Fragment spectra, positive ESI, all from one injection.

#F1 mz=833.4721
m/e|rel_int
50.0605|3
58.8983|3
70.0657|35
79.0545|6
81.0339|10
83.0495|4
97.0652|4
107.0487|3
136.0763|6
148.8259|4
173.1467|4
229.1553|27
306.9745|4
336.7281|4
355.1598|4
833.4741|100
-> By mass alone: 136.0763 C8H10NO+, 97.0652 C6H9O+, 83.0495 C5H7O+, 81.0339 C5H5O+, 79.0545 C6H7+, 70.0657 C4H8N+. Commonly read as 136.0763 (tyrosine immonium), 70.0657 (proline immonium), though other structures fit. No formula scored well. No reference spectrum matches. Elutes at 182 s.

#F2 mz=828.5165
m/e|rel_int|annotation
52.0725|2|
73.0653|3|
79.0546|2|
81.0338|5|C5H5O+
87.0442|18|C4H7O2+
89.0599|100|C4H9O2+
93.0706|2|
95.0497|2|
105.0700|2|
107.0700|4|
123.0811|2|
131.0707|6|C6H11O3+
133.0860|55|C6H13O3+
151.0396|3|
175.0966|4|C8H15O4+
177.1126|15|C8H17O4+
227.8368|2|
315.1966|2|
372.4357|2|
526.3322|3|
-> [M+NH4]+ of C36H74O19; best candidate, uncertain: OCCOCCOCCOCCOCCOCCOCCOCCOCCOCCOCCOCCOCCOCCOCCOCCOCCOCCO. Likely class: Organooxygen compounds. (p = 0.69). Elutes at 183 s.
Structure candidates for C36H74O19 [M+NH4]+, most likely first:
OCCOCCOCCOCCOCCOCCOCCOCCOCCOCCOCCOCCOCCOCCOCCOCCOCCOCCO 69%
none of these 31%

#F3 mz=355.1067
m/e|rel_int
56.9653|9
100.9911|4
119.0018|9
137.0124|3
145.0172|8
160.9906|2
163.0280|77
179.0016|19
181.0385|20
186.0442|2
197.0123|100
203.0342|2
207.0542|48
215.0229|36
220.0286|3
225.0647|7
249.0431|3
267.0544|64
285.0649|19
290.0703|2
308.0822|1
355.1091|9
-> Reads as metal adduct ion. (p = 0.88). Elutes at 184 s.

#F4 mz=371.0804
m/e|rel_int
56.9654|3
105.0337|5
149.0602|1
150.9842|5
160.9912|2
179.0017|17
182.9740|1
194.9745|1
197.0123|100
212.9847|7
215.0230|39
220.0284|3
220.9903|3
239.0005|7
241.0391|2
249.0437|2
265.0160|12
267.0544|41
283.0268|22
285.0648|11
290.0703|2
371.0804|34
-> Tentative formulas, best first: C16H19O8S+ 0.17. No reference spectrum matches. Elutes at 184 s.

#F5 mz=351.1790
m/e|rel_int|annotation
71.0495|1|C4H7O+
93.0699|1|C7H9+
99.0444|2|C5H7O2+
107.0857|1|C8H11+
109.0646|1|C7H9O+
119.0857|1|C9H11+
121.1010|1|C9H13+
125.0595|1|C7H9O2+
125.0963|1|C8H13O+
135.0805|1|C9H11O+
149.0961|1|C10H13O+
153.0909|1|C9H13O2+
163.1121|1|C11H15O+
205.1225|1|C13H17O2+
235.0945|5|C11H16NaO4+
277.1060|1|C13H18NaO5+ (loss of C4H10O)
293.1373|2|C14H22NaO5+ (loss of C3H6O)
293.1722|11|C15H26NaO4+ (loss of C2H2O2)
315.1977|1|
333.1679|6|C17H26NaO5+ (loss of H2O)
333.2056|2|
351.1781|100|C17H28NaO6+ precursor
-> Tentative composition C17H28NaO6+. This scan alone may not settle the call. (p = 0.54). Elutes at 184 s.

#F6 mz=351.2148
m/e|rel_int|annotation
81.0702|1|C6H9+
97.0651|1|C6H9O+
99.0442|1|C5H7O2+
109.0648|1|C7H9O+
111.0804|1|C7H11O+
121.0648|1|
121.1012|1|
123.0424|1|C5H8NaO2+
123.0805|1|
125.0962|2|C8H13O+
137.0961|1|C9H13O+
149.0963|1|C10H13O+
159.1174|1|
207.1000|1|C10H16NaO3+
207.1355|1|
235.0944|6|C11H16NaO4+
277.1050|1|
293.1373|2|C14H22NaO5+ (loss of C4H10)
293.1722|20|C15H26NaO4+ (loss of C3H6O)
333.1676|3|
333.2047|5|C18H30NaO4+ (loss of H2O)
351.2153|100|C18H32NaO5+ precursor
-> Tentative composition C18H32NaO5+. (p = 0.59). Elutes at 186 s.

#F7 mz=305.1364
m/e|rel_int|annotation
69.0338|1|C4H5O+
71.0494|1|C4H7O+
81.0702|1|C6H9+
93.0699|1|C7H9+
95.0494|3|C6H7O+
95.0855|2|C7H11+
99.0442|1|C5H7O2+
105.0698|1|C8H9+
107.0856|2|C8H11+
109.0650|2|C7H9O+
111.0804|3|C7H11O+
121.0650|1|C8H9O+
123.0801|2|C8H11O+
135.0808|3|C9H11O+
149.0962|2|C10H13O+
157.0838|14|C6H14NaO3+
161.0962|2|C11H13O+
177.0908|1|C11H13O2+
189.0154|1|C8H6NaO4+
287.1261|2|C15H20NaO4+ (loss of H2O)
287.1639|2|
305.1359|100|C15H22NaO5+ precursor
-> Ion C15H22NaO5+, likely [M+Na]+ of C15H22O5; structure open. (p = 0.76). Elutes at 186 s.

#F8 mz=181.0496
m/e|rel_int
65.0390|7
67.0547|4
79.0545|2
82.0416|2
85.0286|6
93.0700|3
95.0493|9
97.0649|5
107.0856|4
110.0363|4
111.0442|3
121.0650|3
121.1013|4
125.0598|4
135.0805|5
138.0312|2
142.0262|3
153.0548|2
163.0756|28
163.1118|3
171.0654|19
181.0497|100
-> The ion is C9H9O4+. Elutes at 186 s.

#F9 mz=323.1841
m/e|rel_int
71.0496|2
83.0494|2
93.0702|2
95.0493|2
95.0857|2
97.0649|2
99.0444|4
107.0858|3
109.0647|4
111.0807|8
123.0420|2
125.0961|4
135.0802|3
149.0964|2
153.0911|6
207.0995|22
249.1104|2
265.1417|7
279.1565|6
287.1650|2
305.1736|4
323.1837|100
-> Neutral losses: H2O to 305.1736. By mass alone: 149.0964 C10H13O+, 125.0961 C8H13O+, 111.0807 C7H11O+, 109.0647 C7H9O+, 107.0858 C8H11+, 99.0444 C5H7O2+, 97.0649 C6H9O+, 95.0857 C7H11+, 95.0493 C6H7O+, 93.0702 C7H9+, 83.0494 C5H7O+, 71.0496 C4H7O+. Tentative formulas, best first: C16H28NaO5+ 0.19. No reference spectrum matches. Elutes at 188 s.

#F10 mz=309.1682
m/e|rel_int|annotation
71.0496|11|C4H7O+
81.0701|9|C6H9+
93.0701|12|C7H9+
99.0442|17|C5H7O2+
107.0856|12|C8H11+
109.0648|12|C7H9O+
121.1014|14|C9H13+
123.0805|10|C8H11O+
125.0963|12|C8H13O+
127.1117|9|C8H15O+
135.0807|8|C9H11O+
139.0756|26|C8H11O2+
149.0601|10|C9H9O2+
163.1117|10|C11H15O+
165.0913|8|C10H13O2+
193.1225|9|C12H17O2+
203.0705|9|
205.1227|13|C13H17O2+
273.1850|12|
291.1581|17|
291.1959|20|
309.1679|100|C15H26NaO5+ precursor
-> Tentative composition C15H26NaO5+. This spectrum alone may not be enough to confirm it. (p = 0.56). Elutes at 189 s.

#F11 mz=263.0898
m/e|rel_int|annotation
81.0703|3|
93.0700|2|
95.0494|3|
95.0857|2|
99.0444|2|
105.0698|2|
107.0857|3|
109.0649|2|
119.0858|2|
123.0805|2|
125.0598|2|
133.1017|2|
135.0806|4|
147.1170|2|
149.0962|3|
161.0963|2|
175.1117|3|
177.0910|3|
203.1066|2|
231.0633|100|C11H12NaO4+ (loss of CH4O)
245.1533|3|
263.0896|94|C12H16NaO5+ precursor
-> Ion C12H16NaO5+, likely [M+Na]+ of C12H16O5; structure open. (p = 0.89). Elutes at 191 s.

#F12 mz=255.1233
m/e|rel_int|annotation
69.0339|6|C4H5O+
71.0495|2|
81.0702|3|
95.0857|6|C7H11+
97.0649|2|
99.0442|2|
105.0337|8|C7H5O+
107.0858|2|
109.0649|2|
121.1013|2|
123.0805|12|C8H11O+
141.0912|28|C8H13O2+
149.0600|30|C9H9O2+
151.0755|12|C9H11O2+
151.1115|3|
169.0862|100|C9H13O3+ (loss of C4H6O2)
173.1332|2|
191.1070|2|
191.1437|2|
209.1539|15|
219.1390|2|
237.1477|2|
-> Ion C13H19O5+, likely [M+H]+ of C13H18O5; structure open. (p = 0.86). Elutes at 193 s.

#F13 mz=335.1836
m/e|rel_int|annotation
71.0496|1|C4H7O+
81.0701|2|C6H9+
85.0650|2|C5H9O+
93.0699|2|C7H9+
95.0493|2|C6H7O+
99.0445|3|C5H7O2+
107.0858|3|C8H11+
109.0648|2|C7H9O+
111.0804|2|C7H11O+
121.0647|2|C8H9O+
121.1012|1|C9H13+
123.0807|3|C8H11O+
125.0599|1|C7H9O2+
125.0962|2|C8H13O+
133.1013|2|C10H13+
135.0803|1|C9H11O+
145.1017|2|C11H13+
151.1119|2|C10H15O+
181.0498|13|C9H9O4+
317.1736|4|C17H26NaO4+ (loss of H2O)
317.2119|2|
335.1833|100|C17H28NaO5+ precursor
-> Tentative composition C17H28NaO5+. This spectrum alone may not be enough to confirm it. (p = 0.58). Elutes at 194 s.

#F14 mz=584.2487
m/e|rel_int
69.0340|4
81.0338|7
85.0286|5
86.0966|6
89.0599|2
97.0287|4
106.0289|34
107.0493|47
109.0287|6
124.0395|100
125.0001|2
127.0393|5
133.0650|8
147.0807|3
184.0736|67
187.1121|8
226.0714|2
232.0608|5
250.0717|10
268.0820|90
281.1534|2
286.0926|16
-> Tentative formulas, best first: C31H38NO10+ 0.60. If C31H38NO10+: assigned ions: 286.0926 C12H16NO7+, 268.0820 C12H14NO6+, 250.0717 C12H12NO5+, 232.0608 C12H10NO4+, 187.1121 C13H15O+, 133.0650 C9H9O+, 127.0393 C6H7O3+, 124.0395 C6H6NO2+, 109.0287 C6H5O2+, 107.0493 C7H7O+, 106.0289 C6H4NO+, 86.0966 C5H12N+, 85.0286 C4H5O2+, 81.0338 C5H5O+. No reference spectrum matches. Elutes at 195 s.

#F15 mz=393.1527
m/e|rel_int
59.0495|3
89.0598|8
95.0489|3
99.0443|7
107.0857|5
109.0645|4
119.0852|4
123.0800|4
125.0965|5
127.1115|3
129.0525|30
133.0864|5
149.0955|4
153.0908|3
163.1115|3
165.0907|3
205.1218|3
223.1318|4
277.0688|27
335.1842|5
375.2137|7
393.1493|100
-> By mass alone: 133.0864 C6H13O3+, 125.0965 C8H13O+, 119.0852 C9H11+, 109.0645 C7H9O+, 107.0857 C8H11+, 99.0443 C5H7O2+, 95.0489 C6H7O+, 89.0598 C4H9O2+, 59.0495 C3H7O+. Commonly read as 133.0864 (polyethylene glycol unit), 89.0598 (polyethylene glycol unit), though other structures fit. Tentative formulas, best first: C18H26NaO8+ 0.12. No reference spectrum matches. Elutes at 196 s.

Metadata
Source: Homo sapiens
Instrument: Q Exactive
Preparation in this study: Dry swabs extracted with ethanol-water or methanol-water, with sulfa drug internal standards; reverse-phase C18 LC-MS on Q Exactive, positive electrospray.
Material: saliva swab
Extract: methanol-water (4:1)
Time: day 1
Treatment: bacteriophage therapy with antibiotics
Clinical group: Staphylococcus aureus device infection
Method: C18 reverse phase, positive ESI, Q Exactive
Data set: Bacteriophage
